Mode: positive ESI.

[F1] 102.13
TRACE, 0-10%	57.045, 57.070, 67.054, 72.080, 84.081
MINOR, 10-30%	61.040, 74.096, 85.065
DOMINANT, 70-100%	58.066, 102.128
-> Low-mass fragments fit 58.066 C3H8N+. No formula scored well. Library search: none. Retention 17.9 min.

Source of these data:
Organism: Homo sapiens
Mass spectrometer: Q Exactive
Extract: chloroform/methanol/water (1:3:1)
Clinical group: resistant hypertension patients
Material: urine
Method: pHILIC, Q Exactive, positive mode MS/MS
Smoking: NonSmoker
Title: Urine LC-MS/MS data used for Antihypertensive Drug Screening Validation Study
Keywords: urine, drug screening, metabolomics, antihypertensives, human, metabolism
